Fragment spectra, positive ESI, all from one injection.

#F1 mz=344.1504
87.0443 3
89.0599 3
133.0864 3
147.0447 3
181.0504 3
182.0538 4
211.0758 100 C14H11O2+
225.0915 10 C15H13O2+
245.0956 7 C18H13O+ (CH9NO4 lost)
249.0917 5 C17H13O2+ (C2H9NO3 lost)
263.1072 13 C18H15O2+ (CH7NO3 lost)
267.1035 3
270.1132 4 C16H16NO3+ (C3H6O2 lost)
273.0915 7 C19H13O2+ (H9NO3 lost)
281.1184 4
285.1126 25 C17H17O4+ (C2H5NO lost)
291.1025 6 C19H15O3+ (2 H2O + NH3 lost)
344.1504 50 precursor
Which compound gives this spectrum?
Best ion formula, uncertain: C19H22NO5+. Retention 1.8 min.

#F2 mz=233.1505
83.0858 29 C6H11+
99.0440 3
100.1123 3
105.0699 3
118.0497 8 C4H8NO3+
119.0534 4
119.0857 3
128.1071 13 C7H14NO+
143.1183 7 C7H15N2O+ (C3H6O3 lost)
145.1013 5
171.1131 100 C8H15N2O2+ (C2H6O2 lost)
173.0964 3
175.1124 8
187.1121 7
191.1064 3
205.1222 3
215.1421 4
233.1536 4
Which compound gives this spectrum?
Tentatively 2-hydroxyethyl N-(6-formamidohexyl)carbamate, O=CNCCCCCCNC(=O)OCCO (C10H20N2O4, [M+H]+). Likely class: Carboxylic acids and derivatives. Retention 2.0 min.
Candidates for C10H20N2O4 [M+H]+, with the chance of each: 2-hydroxyethyl N-(6-formamidohexyl)carbamate, O=CNCCCCCCNC(=O)OCCO (0.52); other (0.48)

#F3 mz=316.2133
81.0702 8 C6H9+
84.0811 5 C5H10N+
87.0443 6 C4H7O2+
102.0916 100 C5H12NO+
115.0391 5 C5H7O3+
123.1170 23 C9H15+
128.1072 4 C7H14NO+
284.1004 5
316.2125 45 precursor
Which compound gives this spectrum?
Likely formula C16H29NO5 ([M+H]+, ion C16H30NO5+). Retention 2.0 min.
Candidates for C16H29NO5 [M+H]+, with the chance of each: COC(=O)CCC(=O)OCCN1C(C)(C)CC(O)CC1(C)C (0.11); CC1(C)CC(OC(=O)CCCC(=O)O)CC(C)(C)N1CCO (in silico) (0.03); COC(=O)CCC(=O)OC1CC(C)(C)N(CCO)C(C)(C)C1 (in silico) (0.03); other (0.83)

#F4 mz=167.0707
79.0546 6 C6H7+ (C3H4O3 lost)
81.0702 4 C6H9+ (C3H2O3 lost)
84.9599 6
93.0701 7 C7H9+ (C2H2O3 lost)
95.0857 3 C7H11+ (C2O3 lost)
107.0857 19
109.0650 15 C7H9O+ (C2H2O2 lost)
121.0651 4 C8H9O+ (CH2O2 lost)
121.1014 7
123.0442 8 C7H7O2+ (C2H4O lost)
124.0522 4 C7H8O2+•
125.0962 4
131.0859 4
139.0755 5 C8H11O2+ (CO lost)
149.0601 3 C9H9O2+ (H2O lost)
149.0965 16
152.0474 3 C8H8O3+•
167.0706 100 precursor
Best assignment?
Likely formula C9H10O3 ([M+H]+, ion C9H11O3+). Retention 1.8 min.

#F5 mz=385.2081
83.0494 46 C5H7O+
87.0443 7 C4H7O2+
89.0598 10 C4H9O2+
99.0442 51 C5H7O2+
101.0601 3
113.0599 7 C6H9O2+
115.0757 3
117.0548 100 C5H9O3+
127.0755 24 C7H11O2+
129.0545 4
133.0862 3
159.0655 2
161.0807 3
217.1072 2
349.1855 2
367.2035 3
What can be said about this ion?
Best ion formula, uncertain: C16H33O10+. Retention 2.3 min.

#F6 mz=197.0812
125.0599 21 C7H9O2+ (C3H4O2 lost)
137.0598 3
151.0393 100 C8H7O3+ (C2H6O lost)
151.0750 5 C9H11O2+ (CH2O2 lost)
179.0706 29 C10H11O3+ (H2O lost)
197.0809 10 precursor
Which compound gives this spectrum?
Tentatively beta-Hydroxypropiovanillone, COc1cc(C(=O)CCO)ccc1O (C10H12O4, [M+H]+). Likely class: Organooxygen compounds. Retention 2.0 min.
Candidates for C10H12O4 [M+H]+, with the chance of each: beta-Hydroxypropiovanillone, COc1cc(C(=O)CCO)ccc1O (0.59); 3-hydroxy-1-(3-hydroxy-4-methoxyphenyl)propan-1-one, COc1ccc(C(=O)CCO)cc1O (0.03); other (0.38)

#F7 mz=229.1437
81.0702 22 C6H9+
83.0495 37 C5H7O+
83.0858 43 C6H11+
93.0700 19 C7H9+
95.0494 48 C6H7O+
95.0856 21 C7H11+
98.0966 32
99.0442 81 C5H7O2+
111.0443 37 C6H7O2+
111.0806 18 C7H11O+
123.0803 25 C8H11O+
126.0915 100
139.0758 32 C8H11O2+ (C4H10O2 lost)
143.1184 35
165.0916 18 C10H13O2+ (C2H8O2 lost)
183.1163 18
186.1240 48
211.1127 20
Best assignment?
Likely formula C12H20O4 ([M+H]+, ion C12H21O4+). Retention 2.0 min.

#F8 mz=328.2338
87.0446 3
89.0600 100 C4H9O2+
103.0392 7 C4H7O3+
105.8713 2
131.0295 3
133.0862 59 C6H13O3+
177.1126 20 C8H17O4+
191.0917 3
195.1226 6 C8H19O5+
239.1495 4 C10H23O6+ (C4H11NO lost)
280.0434 2
283.1756 86 C12H27O7+ (C2H7N lost)
328.2328 5 precursor
Which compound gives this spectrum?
Tentatively CCOCCOCCOCCOCCOCCOCCO (C14H30O7, [M+NH4]+). Likely class: Organooxygen compounds. Retention 1.7 min.
Candidates for C14H30O7 [M+NH4]+, with the chance of each: CCOCCOCCOCCOCCOCCOCCO (0.63); other (0.37)

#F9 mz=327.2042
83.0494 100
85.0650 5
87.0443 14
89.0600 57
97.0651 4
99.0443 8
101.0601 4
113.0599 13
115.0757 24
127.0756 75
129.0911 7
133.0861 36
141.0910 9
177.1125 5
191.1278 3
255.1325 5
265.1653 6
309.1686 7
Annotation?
By mass alone: 141.0910 C8H13O2+, 133.0861 C6H13O3+, 129.0911 C7H13O2+, 127.0756 C7H11O2+, 115.0757 C6H11O2+, 113.0599 C6H9O2+, 99.0443 C5H7O2+, 89.0600 C4H9O2+, 87.0443 C4H7O2+, 85.0650 C5H9O+, 83.0494 C5H7O+. Often a marker: 133.0861 (polyethylene glycol unit), 89.0600 (polyethylene glycol unit); isomers are possible. Retention 2.1 min.

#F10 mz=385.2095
83.0494 100 C5H7O+
85.0287 7 C4H5O2+
87.0443 21 C4H7O2+
89.0599 32 C4H9O2+
99.0442 45 C5H7O2+
101.0600 7 C5H9O2+
113.0597 8 C6H9O2+
115.0757 5 C6H11O2+
117.0548 64 C5H9O3+
127.0755 51 C7H11O2+
129.0548 7 C6H9O3+
133.0861 15 C6H13O3+
145.0860 8 C7H13O3+
167.0705 5 C9H11O3+
217.1076 8
270.1429 21
295.1756 6 C13H27O7+ (C3H6O3 lost)
367.1981 22 C16H31O9+ (H2O lost)
Identity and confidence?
Best ion formula, uncertain: C16H33O10+. Retention 2.2 min.

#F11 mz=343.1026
81.0338 14 C5H5O+
85.0286 4 C4H5O2+
89.0600 2
99.0441 2
109.0285 6 C6H5O2+
113.0598 2
123.0443 3
140.0468 10
155.0703 4 C8H11O3+
171.0657 2
181.0498 100 C9H9O4+
199.0605 3
325.0925 11 C15H17O8+ (H2O lost)
Annotation?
[M+H-H2O]+ of C15H20O10; a weak lead is COc1cc(C(=O)OCC2OC(O)C(O)C(O)C2O)cc(OC)c1O or something close to it. Likely class: Tannins. Retention 1.5 min.
Candidates for C15H20O10 [M+H-H2O]+, with the chance of each: COc1cc(C(=O)OCC2OC(O)C(O)C(O)C2O)cc(OC)c1O (0.59); Benzoic acid + 1O, 2MeO, O-Hex, COc1cc(C(=O)OC2OC(CO)C(O)C(O)C2O)cc(OC)c1O (0.05); other (0.36)

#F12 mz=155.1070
81.0702 15 C6H9+ (C3H6O2 lost)
85.0652 12 C5H9O+ (C4H6O lost)
90.9479 12
93.0700 15 C7H9+ (C2H6O2 lost)
95.0494 53 C6H7O+ (C3H8O lost)
95.0858 28 C7H11+ (C2H4O2 lost)
97.0650 46 C6H9O+ (C3H6O lost)
99.0443 100 C5H7O2+ (C4H8 lost)
109.0650 31 C7H9O+ (C2H6O lost)
109.1015 19 C8H13+ (CH2O2 lost)
111.0808 8 C7H11O+ (C2H4O lost)
113.9639 62
127.0392 37
131.9743 28
137.0600 12
137.0963 18 C9H13O+ (H2O lost)
140.0469 12
155.1069 61 precursor
What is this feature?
Likely formula C9H14O2 ([M+H]+, ion C9H15O2+). Retention 1.7 min.

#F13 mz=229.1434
93.0700 15 C7H9+
95.0492 47 C6H7O+
97.0651 15 C6H9O+
99.0441 100 C5H7O2+
107.0857 14 C8H11+
109.0651 29 C7H9O+
123.0806 17 C8H11O+
123.1172 20 C9H15+
135.0812 33 C9H11O+ (C3H10O3 lost)
139.0753 17 C8H11O2+ (C4H10O2 lost)
141.0906 13 C8H13O2+ (C4H8O2 lost)
151.1121 14 C10H15O+ (C2H6O3 lost)
165.0914 13 C10H13O2+ (C2H8O2 lost)
167.0703 19 C9H11O3+ (C3H10O lost)
169.0754 21
169.1229 16 C10H17O2+ (C2H4O2 lost)
180.0683 19
211.0862 15
Identity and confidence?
Best ion formula, uncertain: C12H21O4+. Retention 2.1 min.

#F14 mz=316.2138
81.0704 3
84.0810 5 C5H10N+
85.0650 6 C5H9O+
87.0443 9 C4H7O2+
99.0443 7 C5H7O2+
102.0916 7 C5H12NO+
115.0392 6 C5H7O3+
123.1170 5 C9H15+
144.0656 3
159.0656 31 C7H11O4+
176.0920 24 C7H14NO4+
216.1235 100 C10H18NO4+
316.2126 87 precursor
What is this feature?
Tentatively COC(=O)CCC(=O)OCCN1C(C)(C)CC(O)CC1(C)C (C16H29NO5, [M+H]+). Retention 1.4 min.
Candidates for C16H29NO5 [M+H]+, with the chance of each: COC(=O)CCC(=O)OCCN1C(C)(C)CC(O)CC1(C)C (0.66); C=C(CC(=O)OC)OOCCN1C(C)(C)CC(O)CC1(C)C (0.06); COC(=O)CCC(=O)OCCN1C(C)(C)CCC(O)C1(C)C (0.03); other (0.25)

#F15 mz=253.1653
84.9601 5
89.0599 100 C4H9O2+
99.0439 4
103.0756 6 C5H11O2+
109.0651 5 C7H9O+
114.0915 9
121.0648 4 C8H9O+
125.0600 4 C7H9O2+
133.0860 19 C6H13O3+
135.0801 5 C9H11O+
147.0806 5
151.0966 4
195.1226 6 C8H19O5+ (C3H6O lost)
207.1019 7
211.0970 4
217.1227 4
235.0957 5
253.1634 20 precursor
What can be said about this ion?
Likely formula C11H24O6 ([M+H]+, ion C11H25O6+). Likely class: Organooxygen compounds. A better scan would help confirm this. Retention 1.8 min.

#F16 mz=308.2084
79.0546 4 C6H7+
81.0703 15 C6H9+
83.0859 3 C6H11+
85.0653 4 C5H9O+
87.0443 3 C4H7O2+
99.0807 22 C6H11O+
101.0598 11 C5H9O2+
116.0707 12 C5H10NO2+
117.0912 6 C6H13O2+
134.0815 63 C5H12NO3+
144.0657 3 C6H10NO3+
154.0549 2
157.1229 5 C9H17O2+
158.1531 2
172.8173 2
175.1343 3
217.1439 16 C11H21O4+ (C3H9NO2 lost)
308.2083 100 precursor
Annotation?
Best ion formula, uncertain: C14H30NO6+. Retention 1.6 min.

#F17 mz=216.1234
81.0703 27 C6H9+
95.0490 31 C6H7O+
95.0859 21 C7H11+
96.0808 18 C6H10N+
124.0759 38 C7H10NO+ (C3H8O3 lost)
126.0917 38 C7H12NO+ (C3H6O3 lost)
138.1281 19 C9H16N+ (CH2O4 lost)
142.1228 23 C8H16NO+ (C2H2O3 lost)
150.1279 26
168.1392 22
170.1183 21 C9H16NO2+ (CH2O2 lost)
171.1124 17
180.1384 36
181.0864 93 C10H13O3+ (H2O + NH3 lost)
198.1124 44 C10H16NO3+ (H2O lost)
198.1485 100
199.0969 22 C10H15O4+ (NH3 lost)
216.1243 35 precursor
Which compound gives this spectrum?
Ion formula C10H18NO4+; adduct and structure open. Retention 2.1 min.

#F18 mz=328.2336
83.0493 3
83.8937 2
87.0446 2
89.0599 100 C4H9O2+
104.1073 3
133.0861 61 C6H13O3+
177.1123 18 C8H17O4+
195.1235 3
283.1756 71 C12H27O7+ (C2H7N lost)
310.1688 2
328.2319 7 precursor
Annotation?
Tentatively CCOCCOCCOCCOCCOCCOCCO (C14H30O7, [M+NH4]+). Likely class: Organooxygen compounds. Retention 1.6 min.
Candidates for C14H30O7 [M+NH4]+, with the chance of each: CCOCCOCCOCCOCCOCCOCCO (0.63); other (0.37)

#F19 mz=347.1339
153.0551 11 C8H9O3+
185.0813 20 C9H13O4+
225.9281 4
267.0827 4
301.1280 14 C14H21O7+ (CH2O2 lost)
347.1322 100 precursor
What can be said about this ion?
[M+H]+ of C15H22O9; a weak lead is COc1cc(COC2OC(CO)C(O)C(O)C2O)cc(OC)c1O or something close to it. Retention 1.8 min.
Candidates for C15H22O9 [M+H]+, with the chance of each: COc1cc(COC2OC(CO)C(O)C(O)C2O)cc(OC)c1O (0.40); other (0.60)

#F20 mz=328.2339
89.0600 100 C4H9O2+
103.0392 7 C4H7O3+
107.0703 3
133.0861 63 C6H13O3+
151.0966 2
177.1124 20 C8H17O4+
195.1228 4 C8H19O5+
239.1488 4 C10H23O6+ (C4H11NO lost)
283.1757 77 C12H27O7+ (C2H7N lost)
328.2354 7 precursor
Annotation?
Tentatively CCOCCOCCOCCOCCOCCOCCO (C14H30O7, [M+NH4]+). Retention 1.8 min.
Candidates for C14H30O7 [M+NH4]+, with the chance of each: CCOCCOCCOCCOCCOCCOCCO (0.63); other (0.37)

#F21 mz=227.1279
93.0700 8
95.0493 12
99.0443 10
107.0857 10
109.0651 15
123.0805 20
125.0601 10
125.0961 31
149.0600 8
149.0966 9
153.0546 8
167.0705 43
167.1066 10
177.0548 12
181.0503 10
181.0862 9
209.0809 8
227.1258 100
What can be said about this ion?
Losses from the precursor: C2H6O to 181.0862, C2H4O2 to 167.1066. Candidate ion formulas, none certain: C12H19O4+ (86% of fragment height). If C12H19O4+: fragments: 181.0862 C10H13O3+, 167.1066 C10H15O2+, 167.0705 C9H11O3+, 153.0546 C8H9O3+, 149.0966 C10H13O+, 149.0600 C9H9O2+, 125.0601 C7H9O2+, 123.0805 C8H11O+, 109.0651 C7H9O+, 107.0857 C8H11+, 99.0443 C5H7O2+, 95.0493 C6H7O+, 93.0700 C7H9+. Retention 1.9 min.

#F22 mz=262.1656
86.0605 6 C4H8NO+
88.0761 6 C4H10NO+
95.0499 6 C6H7O+
97.0645 6 C6H9O+
103.0391 100 C4H7O3+
119.0851 6 C9H11+
126.1246 5
156.1387 6 C9H18NO+
158.0990 5
159.1029 5
163.1117 5 C11H15O+ (CH9NO4 lost)
181.1230 8 C11H17O2+ (CH7NO3 lost)
200.1654 28 C11H22NO2+ (CH2O3 lost)
203.1275 10 C10H19O4+ (C2H5NO lost)
214.7974 6
244.0967 8
244.1701 25
244.1905 13
What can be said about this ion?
Ion formula C12H24NO5+; adduct and structure open. A better scan would help confirm this. Retention 1.9 min.

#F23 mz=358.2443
83.0494 100 C5H7O+
87.0443 7 C4H7O2+
89.0599 20 C4H9O2+
101.0597 13 C5H9O2+
109.0648 3
115.0755 5 C6H11O2+
127.0755 52 C7H11O2+
133.0863 8 C6H13O3+
145.0863 5 C7H13O3+
151.0970 4 C6H15O4+
159.1015 5 C8H15O3+
171.1018 7 C9H15O3+
171.1256 3
189.1127 5 C9H17O4+
207.1229 7
251.1497 6
295.1757 14 C13H27O7+ (C2H9NO lost)
313.1865 41 C13H29O8+ (C2H7N lost)
What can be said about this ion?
Best ion formula, uncertain: C15H36NO8+. Retention 1.3 min.

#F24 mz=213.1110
88.0757 4
95.0491 7 C6H7O+
107.0492 5 C7H7O+
109.0649 8 C7H9O+
111.0809 7 C7H11O+
123.0802 6 C8H11O+ (CH7NaO3 lost)
125.0598 6 C7H9O2+ (C2H9NaO2 lost)
129.0544 4 C6H9O3+ (C3H9NaO lost)
135.0804 4 C9H11O+ (H7NaO3 lost)
149.0958 6
151.0392 5
153.0548 5
153.0913 13 C9H13O2+ (H5NaO2 lost)
167.0702 28
167.1071 5
177.0914 5
195.1015 11
213.1101 100 precursor
What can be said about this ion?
Best ion formula, uncertain: C9H18NaO4+. This spectrum alone may not be enough to confirm it. Retention 1.6 min.

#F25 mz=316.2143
81.0702 4 C6H9+
83.0856 3
84.0810 5 C5H10N+
85.0650 6 C5H9O+
87.0443 15 C4H7O2+
99.0443 7 C5H7O2+
102.0917 6 C5H12NO+
115.0392 7 C5H7O3+
123.1169 4
144.0656 3
159.0655 34 C7H11O4+
176.0921 22 C7H14NO4+
184.1702 2
216.1235 100 C10H18NO4+
316.2124 87 precursor
Which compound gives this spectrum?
Tentatively COC(=O)CCC(=O)OCCN1C(C)(C)CC(O)CC1(C)C (C16H29NO5, [M+H]+). Retention 1.3 min.
Candidates for C16H29NO5 [M+H]+, with the chance of each: COC(=O)CCC(=O)OCCN1C(C)(C)CC(O)CC1(C)C (0.65); C=C(CC(=O)OC)OOCCN1C(C)(C)CC(O)CC1(C)C (0.06); COC(=O)CCC(=O)OCCN1C(C)(C)CCC(O)C1(C)C (0.03); other (0.26)

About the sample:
Source given for the study: Homo sapiens
MS platform: Q Exactive
Sample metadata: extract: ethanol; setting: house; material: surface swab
Project: Homechem LCMS data
